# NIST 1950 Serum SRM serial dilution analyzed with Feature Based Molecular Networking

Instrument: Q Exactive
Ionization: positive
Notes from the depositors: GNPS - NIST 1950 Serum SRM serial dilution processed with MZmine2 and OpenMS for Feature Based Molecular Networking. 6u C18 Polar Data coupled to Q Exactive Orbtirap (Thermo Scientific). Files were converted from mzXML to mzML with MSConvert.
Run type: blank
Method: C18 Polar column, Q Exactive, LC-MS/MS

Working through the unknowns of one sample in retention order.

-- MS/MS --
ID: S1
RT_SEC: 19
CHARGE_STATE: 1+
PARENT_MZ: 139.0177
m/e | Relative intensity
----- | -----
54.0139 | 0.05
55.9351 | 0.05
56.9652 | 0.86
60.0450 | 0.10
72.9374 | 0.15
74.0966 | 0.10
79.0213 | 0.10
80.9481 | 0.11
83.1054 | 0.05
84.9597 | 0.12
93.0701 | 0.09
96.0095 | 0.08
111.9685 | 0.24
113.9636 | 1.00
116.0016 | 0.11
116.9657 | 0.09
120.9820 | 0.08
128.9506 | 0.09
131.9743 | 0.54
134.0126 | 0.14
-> Likely inorganic or metal-containing ion.

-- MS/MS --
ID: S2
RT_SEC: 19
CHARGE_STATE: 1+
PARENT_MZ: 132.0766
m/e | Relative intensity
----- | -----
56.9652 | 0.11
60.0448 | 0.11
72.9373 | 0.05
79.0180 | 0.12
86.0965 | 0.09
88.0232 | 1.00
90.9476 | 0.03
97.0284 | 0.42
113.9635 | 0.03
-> Best ion formula, uncertain: C4H10N3O2+. This spectrum alone may not be enough to confirm it. Much of the strong signal is not assigned to this ion.

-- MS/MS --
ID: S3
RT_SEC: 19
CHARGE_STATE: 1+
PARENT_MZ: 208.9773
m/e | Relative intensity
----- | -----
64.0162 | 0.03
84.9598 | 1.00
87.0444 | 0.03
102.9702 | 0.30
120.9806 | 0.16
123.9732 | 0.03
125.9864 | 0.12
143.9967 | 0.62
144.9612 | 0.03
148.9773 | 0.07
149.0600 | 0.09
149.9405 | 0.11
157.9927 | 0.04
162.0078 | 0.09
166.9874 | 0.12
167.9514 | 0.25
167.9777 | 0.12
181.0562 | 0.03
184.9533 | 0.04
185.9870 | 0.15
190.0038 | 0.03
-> Likely inorganic or metal-containing ion.
